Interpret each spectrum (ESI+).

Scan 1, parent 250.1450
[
  91.0570/3
  119.0496/17 "C8H7O+"
  120.0521/2
  147.0451/100 "C9H7O2+"
  148.0494/9
  191.0710/79 "C11H11O3+ (C3H9N lost)"
  192.0748/12
]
[M]+ of C14H20NO3; best candidate, uncertain: 4-Coumaroylcholine, C[N+](C)(C)CCOC(=O)C=Cc1ccc(O)cc1. RT = 2.1 min.
Ranked candidates for C14H20NO3 [M]+: 4-Coumaroylcholine, C[N+](C)(C)CCOC(=O)C=Cc1ccc(O)cc1 0.61 | not listed 0.39

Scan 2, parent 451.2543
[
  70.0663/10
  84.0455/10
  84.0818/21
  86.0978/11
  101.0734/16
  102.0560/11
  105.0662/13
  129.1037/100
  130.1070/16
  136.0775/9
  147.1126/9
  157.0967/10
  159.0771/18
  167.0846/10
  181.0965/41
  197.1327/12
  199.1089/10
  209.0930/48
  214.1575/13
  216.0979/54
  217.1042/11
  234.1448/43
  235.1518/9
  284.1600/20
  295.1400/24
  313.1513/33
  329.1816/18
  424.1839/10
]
Small ions: 159.0771 C6H11N2O3+, 129.1037 C6H13N2O+, 105.0662 C3H9N2O2+, 102.0560 C4H8NO2+, 86.0978 C5H12N+, 84.0818 C5H10N+, 84.0455 C4H6NO+, 70.0663 C4H8N+. Possible markers: 84.0818 (lysine or pipecolate immonium). No confident formula. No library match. RT = 3.0 min

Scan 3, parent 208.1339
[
  105.0348/100 "C7H5O+"
  106.0381/6
  149.0603/99 "C9H9O2+ (C3H9N lost)"
  150.0642/10
]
[M]+ of C12H18NO2; best candidate, uncertain: Benzoylcholine, C[N+](C)(C)CCOC(=O)c1ccccc1. Class: Benzene and substituted derivatives. RT = 1.6 min.
Ranked candidates for C12H18NO2 [M]+: Benzoylcholine, C[N+](C)(C)CCOC(=O)c1ccccc1 0.67 | not listed 0.33

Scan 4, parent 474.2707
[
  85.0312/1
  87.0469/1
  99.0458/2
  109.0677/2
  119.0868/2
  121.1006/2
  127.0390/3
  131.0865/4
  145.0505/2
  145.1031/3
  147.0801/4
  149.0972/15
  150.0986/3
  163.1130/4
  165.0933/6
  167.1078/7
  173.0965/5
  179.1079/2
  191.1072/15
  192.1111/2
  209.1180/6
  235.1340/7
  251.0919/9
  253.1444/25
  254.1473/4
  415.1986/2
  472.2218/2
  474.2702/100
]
Small ions: 163.1130 C11H15O+, 149.0972 C10H13O+, 131.0865 C10H11+, 119.0868 C9H11+. No confident formula. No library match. RT = 1.9 min

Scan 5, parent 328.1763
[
  87.0455/37 "C4H7O2+"
  88.0502/2
  95.0505/14 "C6H7O+"
  96.0542/2
  105.0456/2
  123.0451/84 "C7H7O2+"
  124.0486/4
  140.0476/22 "C7H8O3+•"
  141.0501/1
  146.1177/12 "C7H16NO2+"
  148.0633/4
  149.0605/3
  155.0709/79 "C8H11O3+"
  156.0741/6
  166.0639/4
  173.0813/1
  181.0864/3
  183.0658/100 "C9H11O4+"
  184.0685/8
  220.1210/2
  328.1772/18 "C16H26NO6+ (precursor)"
]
Tentative composition C16H26NO6+. RT = 0.6 min

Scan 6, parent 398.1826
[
  72.0822/4
  84.0840/4
  86.0966/4 "C5H12N+"
  91.0564/4
  110.0712/7 "C5H8N3+"
  119.0504/11 "C8H7O+"
  120.0820/11 "C8H10N+"
  129.1076/6
  132.1028/11 "C6H14NO2+"
  136.0766/100 "C8H10NO+"
  137.0804/17
  147.0428/6
  148.0598/10
  169.1282/4
  175.0904/4
  179.0728/6
  187.1456/5
  192.1048/28
  193.1060/7
  202.0862/5
  207.0664/4
  220.1193/7 "C10H14N5O+"
  230.0798/4
  233.1473/7
  237.1242/10 "C12H17N2O3+"
  251.0924/34 "C11H13N3O4+•"
  252.0968/5
  310.1614/5
]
Tentative composition C20H24N5O4+. RT = 3.4 min

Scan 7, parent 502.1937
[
  119.0362/1
  121.0292/9 "C7H5O2+"
  122.0333/1
  136.0625/2 "C5H6N5+"
  139.0392/1
  148.0623/47 "C6H6N5+"
  149.0644/4
  160.0626/1
  185.0823/1
  202.1094/10
  203.1122/1
  220.1200/32
  221.1228/4
  265.0710/1
  283.0644/1
  382.1736/8 "C16H24N5O6+"
  383.1753/1
  502.1937/100 "C23H28N5O8+ (precursor)"
]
Tentative composition C23H28N5O8+. RT = 2.8 min

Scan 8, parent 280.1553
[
  117.0346/7 "C8H5O+"
  134.0365/2
  145.0291/41 "C9H5O2+"
  146.0324/3
  149.0603/6 "C9H9O2+ (*C=Cc1ccc(O)c(OC)c1)"
  177.0554/58 "C10H9O3+ feruloyl acylium"
  178.0597/5
  206.0585/10 "C11H10O4+•"
  207.0614/1
  221.0817/100 "C12H13O4+ (*CCOC(=O)C=Cc1ccc(O)c(OC)c1)"
  222.0849/11
  223.0864/1
]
Likely Feruloylcholine, COc1cc(C=CC(=O)OCC[N+](C)(C)C)ccc1O (C15H22NO4, [M]+). Class: Cinnamic acids and derivatives. RT = 2.9 min.
Ranked candidates for C15H22NO4 [M]+: Feruloylcholine, COc1cc(C=CC(=O)OCC[N+](C)(C)C)ccc1O 0.77 | COc1ccc(C=CC(=O)OCC[N+](C)(C)C)cc1O 0.05 | not listed 0.18

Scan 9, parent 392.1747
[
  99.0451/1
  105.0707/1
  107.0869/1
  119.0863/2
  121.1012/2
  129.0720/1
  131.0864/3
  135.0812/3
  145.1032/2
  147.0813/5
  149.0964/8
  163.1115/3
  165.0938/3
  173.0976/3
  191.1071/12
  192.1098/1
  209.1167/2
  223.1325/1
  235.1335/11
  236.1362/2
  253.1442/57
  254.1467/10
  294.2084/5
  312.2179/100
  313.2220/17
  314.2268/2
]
Losses from the precursor: SO3 to 312.2179. Candidate ion formulas, none certain: C17H30NO7S+, score 0.28. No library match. RT = 2.6 min

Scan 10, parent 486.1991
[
  105.0348/7 "C7H5O+"
  136.0627/3 "C5H6N5+"
  148.0625/62 "C6H6N5+"
  149.0647/5
  160.0628/2
  162.0785/1
  185.0827/2
  202.1097/11
  203.1119/2
  220.1202/38
  221.1225/4
  486.1989/100 "C23H28N5O7+ (precursor)"
]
Tentative composition C23H28N5O7+. RT = 3.4 min

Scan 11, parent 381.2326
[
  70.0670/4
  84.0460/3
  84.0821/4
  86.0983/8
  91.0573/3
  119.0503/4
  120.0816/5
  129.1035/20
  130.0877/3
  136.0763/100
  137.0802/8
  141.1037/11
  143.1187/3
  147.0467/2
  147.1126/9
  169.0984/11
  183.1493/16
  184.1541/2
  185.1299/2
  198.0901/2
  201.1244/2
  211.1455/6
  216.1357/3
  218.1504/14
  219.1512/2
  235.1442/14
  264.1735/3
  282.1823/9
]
Small ions: 141.1037 C7H13N2O+, 129.1035 C6H13N2O+. No confident formula. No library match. RT = 3.1 min

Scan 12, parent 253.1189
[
  79.0574/2
  84.0461/11
  102.0569/1
  107.0503/100 "C7H7O+"
  108.0536/5
  109.0587/1
  120.0852/1
  130.0511/21 "C5H8NO3+"
  131.0554/2
  136.0773/1
  147.0791/2
]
[M+H]+ of C12H16N2O4; a weak lead is NC(CCC(=O)NCc1ccccc1O)C(=O)O or something close to it. Class: Carboxylic acids and derivatives. RT = 0.5 min.
Ranked candidates for C12H16N2O4 [M+H]+: NC(CCC(=O)NCc1ccc(O)cc1)C(=O)O 0.30 | NC(CCC(=O)NCc1ccccc1O)C(=O)O 0.07 | not listed 0.63

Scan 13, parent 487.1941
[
  106.0309/4
  124.0417/2
  125.0452/2 "C3H9O5+"
  136.0615/2 "C4H10NO4+"
  148.0632/28 "C8H8N2O+•"
  149.0665/4
  202.1103/5 "C12H14N2O+•"
  220.1202/22 "C9H18NO5+"
  250.0693/2
  268.0801/2
  487.1927/100 "C21H31N2O11+ (precursor)"
]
Ion C21H31N2O11+, likely [M+NH4]+ of C21H27NO11; structure open. A better scan would help confirm this. RT = 1.4 min

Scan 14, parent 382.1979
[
  86.0981/75
  87.1014/5
  119.0500/4 "C8H7O+"
  136.0759/69 "C8H10NO+"
  137.0793/5
  165.0553/58 "C9H9O3+"
  166.0566/6
  173.1289/28 "C8H17N2O2+"
  182.0815/100 "C9H12NO3+"
  183.0872/14
  201.1246/8 "C9H17N2O3+"
  223.1086/31 "C11H15N2O3+"
  251.1018/7
  269.1138/39 "C12H17N2O5+"
  270.1171/10
]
[M+H]+ of C18H27N3O6; a weak lead is Ile-Ser-Tyr, CCC(C)C(N)C(=O)NC(CO)C(=O)NC(Cc1ccc(O)cc1)C(=O)O or something close to it. RT = 2.8 min.
Ranked candidates for C18H27N3O6 [M+H]+: Ile-Ser-Tyr, CCC(C)C(N)C(=O)NC(CO)C(=O)NC(Cc1ccc(O)cc1)C(=O)O 0.52 | not listed 0.48

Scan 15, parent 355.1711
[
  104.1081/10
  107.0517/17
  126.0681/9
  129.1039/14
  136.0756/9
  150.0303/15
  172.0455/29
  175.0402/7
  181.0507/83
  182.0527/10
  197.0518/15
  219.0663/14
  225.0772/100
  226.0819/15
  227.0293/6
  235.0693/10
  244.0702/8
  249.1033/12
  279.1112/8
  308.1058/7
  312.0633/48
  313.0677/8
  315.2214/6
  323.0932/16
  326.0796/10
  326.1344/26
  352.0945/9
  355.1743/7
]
Small ions: 150.0303 C6H4N3O2+, 129.1039 C6H13N2O+, 104.1081 C5H14NO+. No confident formula. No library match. RT = 3.2 min

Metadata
Source given for the study: food metagenome
Instrument: maXis
Material: food
Extract: ethanol-water
Method: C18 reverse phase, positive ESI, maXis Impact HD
Data set: GFOP - Food - Plate1-26;28
